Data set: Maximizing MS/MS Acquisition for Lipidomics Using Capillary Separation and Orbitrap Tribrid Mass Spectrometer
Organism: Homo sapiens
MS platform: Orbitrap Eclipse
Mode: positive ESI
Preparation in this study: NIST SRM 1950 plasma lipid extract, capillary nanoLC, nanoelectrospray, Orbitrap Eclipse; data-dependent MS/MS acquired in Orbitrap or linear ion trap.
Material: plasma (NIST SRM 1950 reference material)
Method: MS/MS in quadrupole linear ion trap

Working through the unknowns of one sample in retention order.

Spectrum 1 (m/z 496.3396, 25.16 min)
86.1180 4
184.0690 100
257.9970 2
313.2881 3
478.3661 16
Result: Ion formula probably C24H51NO7P+.

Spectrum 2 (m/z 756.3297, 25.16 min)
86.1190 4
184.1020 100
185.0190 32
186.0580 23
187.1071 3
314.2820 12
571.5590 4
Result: Candidate ion formulas, none certain: C40H51N3NaO8S+, score 0.14.

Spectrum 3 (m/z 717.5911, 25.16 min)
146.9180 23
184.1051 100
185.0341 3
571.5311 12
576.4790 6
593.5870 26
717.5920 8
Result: Composition C40H82N2O6P+; not identified further. A better scan would help confirm this. Some main peaks are unassigned, so the spectrum may be mixed.

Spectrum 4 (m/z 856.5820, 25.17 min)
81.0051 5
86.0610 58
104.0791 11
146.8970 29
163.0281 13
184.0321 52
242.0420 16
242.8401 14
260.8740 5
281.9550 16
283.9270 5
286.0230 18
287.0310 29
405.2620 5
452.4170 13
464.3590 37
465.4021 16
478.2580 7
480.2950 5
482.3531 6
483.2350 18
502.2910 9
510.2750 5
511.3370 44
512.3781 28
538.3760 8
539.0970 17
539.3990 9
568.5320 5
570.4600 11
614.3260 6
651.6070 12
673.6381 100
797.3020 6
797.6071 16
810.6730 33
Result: Composition C48H84NNaO8P+; not identified further. A better scan would help confirm this.

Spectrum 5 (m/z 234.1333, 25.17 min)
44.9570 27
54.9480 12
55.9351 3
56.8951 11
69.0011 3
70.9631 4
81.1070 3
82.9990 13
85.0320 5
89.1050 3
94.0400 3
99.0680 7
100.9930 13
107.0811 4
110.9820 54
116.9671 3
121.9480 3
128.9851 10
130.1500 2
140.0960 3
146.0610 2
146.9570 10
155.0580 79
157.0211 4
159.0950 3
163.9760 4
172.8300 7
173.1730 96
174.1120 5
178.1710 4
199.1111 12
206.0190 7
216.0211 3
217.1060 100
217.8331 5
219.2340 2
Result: Ion formula probably C10H20NO5+.

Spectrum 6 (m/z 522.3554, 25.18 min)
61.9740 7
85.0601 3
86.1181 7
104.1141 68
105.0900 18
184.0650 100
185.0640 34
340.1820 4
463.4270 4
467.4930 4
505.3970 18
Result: Ion formula probably C26H53NO7P+.

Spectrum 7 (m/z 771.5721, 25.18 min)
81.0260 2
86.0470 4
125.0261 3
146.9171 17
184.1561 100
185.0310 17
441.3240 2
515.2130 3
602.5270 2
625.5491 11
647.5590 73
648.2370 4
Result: Ion formula probably C43H81NO8P+. What was isolated is the M+1 isotope of that ion.

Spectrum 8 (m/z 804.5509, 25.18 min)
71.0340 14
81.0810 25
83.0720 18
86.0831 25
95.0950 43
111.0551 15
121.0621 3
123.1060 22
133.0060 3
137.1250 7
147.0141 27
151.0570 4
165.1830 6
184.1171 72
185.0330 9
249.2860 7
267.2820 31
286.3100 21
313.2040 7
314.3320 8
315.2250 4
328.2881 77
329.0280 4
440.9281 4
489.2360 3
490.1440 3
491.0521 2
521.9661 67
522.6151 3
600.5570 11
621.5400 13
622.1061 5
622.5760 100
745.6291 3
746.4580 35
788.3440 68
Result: Composition C44H80NNaO8P+; not identified further. A better scan would help confirm this. Some main peaks are unassigned, so the spectrum may be mixed.

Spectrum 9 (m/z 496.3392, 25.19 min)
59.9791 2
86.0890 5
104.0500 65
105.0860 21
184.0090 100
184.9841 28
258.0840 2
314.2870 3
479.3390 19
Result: Ion formula probably C24H51NO7P+. A better scan would help confirm this.

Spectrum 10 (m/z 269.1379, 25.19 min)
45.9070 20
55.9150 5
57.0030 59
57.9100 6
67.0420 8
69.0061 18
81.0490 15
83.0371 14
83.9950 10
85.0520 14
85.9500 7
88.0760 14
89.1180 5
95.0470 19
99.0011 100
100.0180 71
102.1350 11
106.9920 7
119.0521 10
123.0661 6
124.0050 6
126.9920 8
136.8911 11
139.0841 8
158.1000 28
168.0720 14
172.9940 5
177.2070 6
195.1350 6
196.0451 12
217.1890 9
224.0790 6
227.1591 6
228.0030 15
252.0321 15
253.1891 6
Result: Unknown.

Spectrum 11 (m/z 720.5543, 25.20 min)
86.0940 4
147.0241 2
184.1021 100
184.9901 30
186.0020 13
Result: Composition C39H79NO8P+; not identified further. A better scan would help confirm this.

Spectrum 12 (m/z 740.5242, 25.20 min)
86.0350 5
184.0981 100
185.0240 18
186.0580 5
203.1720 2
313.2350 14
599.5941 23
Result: Composition C41H75NO8P+; not identified further. A better scan would help confirm this.

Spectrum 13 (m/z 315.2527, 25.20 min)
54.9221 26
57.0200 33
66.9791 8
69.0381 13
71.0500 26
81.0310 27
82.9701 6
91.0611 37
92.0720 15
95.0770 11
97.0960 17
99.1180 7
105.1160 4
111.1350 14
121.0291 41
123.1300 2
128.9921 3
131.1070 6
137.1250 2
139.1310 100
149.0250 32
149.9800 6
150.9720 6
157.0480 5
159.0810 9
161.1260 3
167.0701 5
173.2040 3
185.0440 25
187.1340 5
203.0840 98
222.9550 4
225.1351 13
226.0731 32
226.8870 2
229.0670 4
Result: Ion formula probably C18H35O4+. A better scan would help confirm this. Some main peaks are unassigned, so the spectrum may be mixed.

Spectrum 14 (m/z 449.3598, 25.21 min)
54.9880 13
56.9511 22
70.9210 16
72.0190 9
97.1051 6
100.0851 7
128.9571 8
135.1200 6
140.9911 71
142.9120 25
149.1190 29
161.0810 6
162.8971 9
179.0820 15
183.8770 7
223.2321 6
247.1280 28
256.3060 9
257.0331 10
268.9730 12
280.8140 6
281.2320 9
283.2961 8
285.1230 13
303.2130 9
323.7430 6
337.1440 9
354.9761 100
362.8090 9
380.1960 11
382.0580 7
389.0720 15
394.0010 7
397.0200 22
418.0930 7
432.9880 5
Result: Ion formula probably C26H50NaO4+. This ion alone may not settle the call. Some main peaks are unassigned, so the spectrum may be mixed.

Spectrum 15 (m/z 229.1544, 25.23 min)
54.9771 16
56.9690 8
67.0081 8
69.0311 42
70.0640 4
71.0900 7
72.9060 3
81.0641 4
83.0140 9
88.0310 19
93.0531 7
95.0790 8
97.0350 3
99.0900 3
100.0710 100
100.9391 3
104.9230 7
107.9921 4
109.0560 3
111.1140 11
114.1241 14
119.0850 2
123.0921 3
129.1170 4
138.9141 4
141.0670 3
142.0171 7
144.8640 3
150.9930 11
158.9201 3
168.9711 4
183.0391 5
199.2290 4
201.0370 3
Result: Ion formula probably C11H21N2O3+. A better scan would help confirm this. Some main peaks are unassigned, so the spectrum may be mixed.

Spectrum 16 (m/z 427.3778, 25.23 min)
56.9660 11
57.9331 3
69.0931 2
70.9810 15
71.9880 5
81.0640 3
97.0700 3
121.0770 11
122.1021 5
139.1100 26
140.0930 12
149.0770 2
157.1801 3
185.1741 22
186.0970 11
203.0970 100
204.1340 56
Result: Composition C26H51O4+; not identified further. A better scan would help confirm this. Some main peaks are unassigned, so the spectrum may be mixed.
